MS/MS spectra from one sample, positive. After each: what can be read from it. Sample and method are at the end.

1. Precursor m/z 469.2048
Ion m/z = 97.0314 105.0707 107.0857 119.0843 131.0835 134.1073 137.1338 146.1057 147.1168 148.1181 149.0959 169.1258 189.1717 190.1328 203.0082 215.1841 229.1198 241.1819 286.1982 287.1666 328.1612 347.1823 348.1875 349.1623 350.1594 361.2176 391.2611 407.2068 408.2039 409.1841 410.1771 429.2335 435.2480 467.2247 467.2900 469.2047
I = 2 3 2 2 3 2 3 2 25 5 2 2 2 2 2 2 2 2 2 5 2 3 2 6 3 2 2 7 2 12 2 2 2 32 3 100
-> Tentative composition C21H34NaO10+. A better scan would help confirm this. Retention 4.9 min.
Fragment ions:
  105.0707: C8H9+
  107.0857: C8H11+
  137.1338: C10H17+
  147.1168: C11H15+
  241.1819: C14H25O3+
  287.1666: C18H23O3+ (loss of C3H11NaO7)
  407.2068: C20H32NaO7+ (loss of CH2O3)
  409.1841: C19H30NaO8+ (loss of C2H4O2)
  469.2047: C21H34NaO10+ (precursor)

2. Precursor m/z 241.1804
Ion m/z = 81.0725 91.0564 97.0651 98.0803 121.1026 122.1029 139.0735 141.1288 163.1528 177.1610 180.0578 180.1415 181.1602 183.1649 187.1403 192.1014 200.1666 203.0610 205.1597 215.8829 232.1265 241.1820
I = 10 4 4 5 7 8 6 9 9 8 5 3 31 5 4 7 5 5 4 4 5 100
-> The ion is C14H25O3+. Retention 4.9 min.

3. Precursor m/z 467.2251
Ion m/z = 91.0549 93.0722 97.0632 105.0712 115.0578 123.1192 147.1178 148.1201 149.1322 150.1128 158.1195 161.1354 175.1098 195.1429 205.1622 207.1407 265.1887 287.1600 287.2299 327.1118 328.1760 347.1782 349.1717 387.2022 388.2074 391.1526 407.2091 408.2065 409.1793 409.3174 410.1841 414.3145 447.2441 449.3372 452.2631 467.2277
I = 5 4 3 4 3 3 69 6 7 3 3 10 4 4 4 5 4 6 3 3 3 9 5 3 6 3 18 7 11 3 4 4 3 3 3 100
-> Tentative composition C22H36NaO9+. A better scan would help confirm this. Retention 4.9 min.
Fragment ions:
  91.0549: C7H7+
  97.0632: C4H10NaO+
  105.0712: C8H9+
  147.1178: C11H15+
  175.1098: C10H16NaO+
  407.2091: C22H31O7+ (loss of H5NaO2)
  467.2277: C22H36NaO9+ (precursor)

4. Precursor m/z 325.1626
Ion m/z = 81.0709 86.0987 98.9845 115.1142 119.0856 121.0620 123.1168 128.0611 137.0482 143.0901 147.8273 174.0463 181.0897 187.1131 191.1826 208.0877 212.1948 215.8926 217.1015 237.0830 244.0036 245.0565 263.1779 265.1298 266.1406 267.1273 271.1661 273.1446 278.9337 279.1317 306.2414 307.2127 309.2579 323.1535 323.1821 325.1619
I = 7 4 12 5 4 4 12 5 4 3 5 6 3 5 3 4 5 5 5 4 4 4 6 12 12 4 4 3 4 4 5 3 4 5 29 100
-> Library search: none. Formula: undetermined. Fragments with one fitting formula: 119.0856 C9H11+, 81.0709 C6H9+. Retention 4.9 min.

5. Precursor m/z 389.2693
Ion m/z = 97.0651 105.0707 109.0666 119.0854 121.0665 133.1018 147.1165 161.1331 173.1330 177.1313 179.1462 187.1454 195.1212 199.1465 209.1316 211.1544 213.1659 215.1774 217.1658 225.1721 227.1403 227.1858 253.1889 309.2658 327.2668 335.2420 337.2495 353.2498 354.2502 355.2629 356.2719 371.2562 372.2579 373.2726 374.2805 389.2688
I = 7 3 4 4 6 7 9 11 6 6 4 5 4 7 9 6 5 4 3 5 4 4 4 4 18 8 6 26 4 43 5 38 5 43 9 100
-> The ion is C24H37O4+. A better scan would help confirm this. Retention 4.9 min.

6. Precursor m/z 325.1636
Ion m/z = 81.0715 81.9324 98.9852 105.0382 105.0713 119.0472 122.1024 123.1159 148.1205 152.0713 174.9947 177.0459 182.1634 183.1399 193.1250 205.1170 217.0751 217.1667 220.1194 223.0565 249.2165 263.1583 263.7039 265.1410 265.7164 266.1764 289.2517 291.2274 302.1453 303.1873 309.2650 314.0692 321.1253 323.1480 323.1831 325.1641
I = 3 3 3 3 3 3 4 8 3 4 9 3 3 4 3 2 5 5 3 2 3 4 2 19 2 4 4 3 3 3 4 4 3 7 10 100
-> Tentative composition C15H26NaO6+. A better scan would help confirm this. Retention 4.9 min.

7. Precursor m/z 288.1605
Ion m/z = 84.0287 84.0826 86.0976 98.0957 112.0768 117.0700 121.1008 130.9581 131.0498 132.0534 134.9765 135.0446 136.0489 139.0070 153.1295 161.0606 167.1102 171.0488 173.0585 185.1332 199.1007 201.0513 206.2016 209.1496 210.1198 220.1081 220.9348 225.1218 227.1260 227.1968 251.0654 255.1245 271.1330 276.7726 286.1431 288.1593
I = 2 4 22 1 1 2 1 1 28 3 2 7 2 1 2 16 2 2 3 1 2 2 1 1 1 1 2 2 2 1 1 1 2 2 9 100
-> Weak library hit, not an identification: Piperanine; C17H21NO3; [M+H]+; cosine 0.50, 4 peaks. Formula candidates: C17H22NO3+, score 0.84. Top candidate: [M+H]+ of C17H21NO3. Assuming C17H22NO3+: peaks explained: 185.1332 C14H17+, 161.0606 C10H9O2+, 135.0446 C8H7O2+, 131.0498 C9H7O+, 117.0700 C9H9+, 112.0768 C6H10NO+, 86.0976 C5H12N+. Retention 4.9 min.

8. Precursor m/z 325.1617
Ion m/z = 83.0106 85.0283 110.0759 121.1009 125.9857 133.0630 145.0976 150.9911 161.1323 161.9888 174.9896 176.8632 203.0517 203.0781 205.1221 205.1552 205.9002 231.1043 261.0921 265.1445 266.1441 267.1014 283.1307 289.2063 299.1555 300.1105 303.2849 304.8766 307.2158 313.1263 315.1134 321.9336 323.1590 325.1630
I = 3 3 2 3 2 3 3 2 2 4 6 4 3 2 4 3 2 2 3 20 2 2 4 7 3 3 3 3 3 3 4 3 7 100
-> Tentative composition C15H26NaO6+. A better scan would help confirm this. Retention 4.9 min.

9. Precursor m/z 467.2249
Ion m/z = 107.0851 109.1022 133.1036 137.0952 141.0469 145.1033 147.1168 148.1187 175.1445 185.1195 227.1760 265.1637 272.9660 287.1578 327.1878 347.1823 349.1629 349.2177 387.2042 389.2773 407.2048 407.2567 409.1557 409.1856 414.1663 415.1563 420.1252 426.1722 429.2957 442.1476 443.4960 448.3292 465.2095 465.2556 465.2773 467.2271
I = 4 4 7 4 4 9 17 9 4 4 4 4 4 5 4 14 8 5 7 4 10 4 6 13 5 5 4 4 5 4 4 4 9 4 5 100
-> Tentative composition C22H36NaO9+. A better scan would help confirm this. Retention 4.9 min.

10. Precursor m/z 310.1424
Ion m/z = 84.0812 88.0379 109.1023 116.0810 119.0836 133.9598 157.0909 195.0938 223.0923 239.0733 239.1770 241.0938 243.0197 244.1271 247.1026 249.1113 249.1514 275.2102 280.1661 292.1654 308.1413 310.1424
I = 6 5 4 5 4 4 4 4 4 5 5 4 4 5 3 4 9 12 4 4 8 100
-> Tentative composition C17H21NNaO3+. This ion alone may not settle the call. Retention 4.9 min.

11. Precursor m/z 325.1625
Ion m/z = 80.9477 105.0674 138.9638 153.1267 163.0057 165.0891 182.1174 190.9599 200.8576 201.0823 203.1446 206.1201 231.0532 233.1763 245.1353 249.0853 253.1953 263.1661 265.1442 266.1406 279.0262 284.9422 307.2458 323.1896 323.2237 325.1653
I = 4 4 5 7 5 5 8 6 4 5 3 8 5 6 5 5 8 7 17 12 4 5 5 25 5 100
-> Tentative composition C15H26NaO6+. A better scan would help confirm this. Retention 4.9 min.

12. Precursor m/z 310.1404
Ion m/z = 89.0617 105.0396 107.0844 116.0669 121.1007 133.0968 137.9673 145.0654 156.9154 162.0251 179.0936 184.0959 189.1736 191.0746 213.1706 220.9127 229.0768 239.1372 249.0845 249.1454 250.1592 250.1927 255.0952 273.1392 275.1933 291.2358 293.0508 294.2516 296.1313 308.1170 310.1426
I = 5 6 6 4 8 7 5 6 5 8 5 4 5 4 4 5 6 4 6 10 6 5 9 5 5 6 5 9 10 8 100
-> Tentative composition C17H21NNaO3+. This ion alone may not settle the call. Retention 5.0 min.

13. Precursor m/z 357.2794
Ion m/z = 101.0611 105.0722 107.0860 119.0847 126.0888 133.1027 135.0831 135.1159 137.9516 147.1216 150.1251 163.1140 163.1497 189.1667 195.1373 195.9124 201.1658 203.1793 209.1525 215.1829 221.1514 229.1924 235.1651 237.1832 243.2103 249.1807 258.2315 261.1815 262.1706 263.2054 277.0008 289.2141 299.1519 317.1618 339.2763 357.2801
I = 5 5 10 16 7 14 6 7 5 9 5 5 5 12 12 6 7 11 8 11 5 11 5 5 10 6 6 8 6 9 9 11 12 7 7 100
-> The ion is C24H37O2+. Retention 5.0 min.

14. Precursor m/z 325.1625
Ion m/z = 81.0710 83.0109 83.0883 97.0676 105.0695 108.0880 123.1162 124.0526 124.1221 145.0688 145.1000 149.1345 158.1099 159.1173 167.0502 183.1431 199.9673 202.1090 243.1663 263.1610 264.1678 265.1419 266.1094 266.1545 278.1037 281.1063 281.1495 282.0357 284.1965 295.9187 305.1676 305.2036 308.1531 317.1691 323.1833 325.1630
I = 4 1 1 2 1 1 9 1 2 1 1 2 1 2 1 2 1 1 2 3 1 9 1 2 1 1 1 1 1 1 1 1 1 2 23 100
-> Tentative composition C15H26NaO6+. A better scan would help confirm this. Retention 5.0 min.

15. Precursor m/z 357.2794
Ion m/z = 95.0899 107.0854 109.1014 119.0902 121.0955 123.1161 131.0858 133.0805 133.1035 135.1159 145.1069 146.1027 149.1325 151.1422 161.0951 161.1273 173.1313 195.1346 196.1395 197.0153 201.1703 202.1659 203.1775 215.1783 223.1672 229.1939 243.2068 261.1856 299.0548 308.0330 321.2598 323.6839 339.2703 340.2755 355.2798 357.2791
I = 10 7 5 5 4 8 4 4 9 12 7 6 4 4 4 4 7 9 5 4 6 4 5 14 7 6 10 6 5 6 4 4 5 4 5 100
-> Tentative composition C24H37O2+. Retention 5.0 min.

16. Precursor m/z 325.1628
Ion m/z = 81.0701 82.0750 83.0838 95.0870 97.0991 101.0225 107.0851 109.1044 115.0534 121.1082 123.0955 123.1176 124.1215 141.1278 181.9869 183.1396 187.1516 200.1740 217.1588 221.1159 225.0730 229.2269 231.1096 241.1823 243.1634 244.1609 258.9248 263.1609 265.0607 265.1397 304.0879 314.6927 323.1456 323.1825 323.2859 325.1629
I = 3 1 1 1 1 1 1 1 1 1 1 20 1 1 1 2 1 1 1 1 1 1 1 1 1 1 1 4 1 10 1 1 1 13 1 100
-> Tentative composition C15H26NaO6+. A better scan would help confirm this. Retention 5.0 min.

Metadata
Organism or sample type: Homo sapiens
Acquired on: maXis impact HD
Study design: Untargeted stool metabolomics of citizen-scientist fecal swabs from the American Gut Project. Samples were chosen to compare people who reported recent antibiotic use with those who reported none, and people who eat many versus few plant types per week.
Extract: 90% ethanol-water
Material: stool (fecal swab)
Method: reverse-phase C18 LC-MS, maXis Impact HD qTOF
Project: American Gut Phase 1 - Metabolomics
Keywords: human, stool, fecal, metabolome
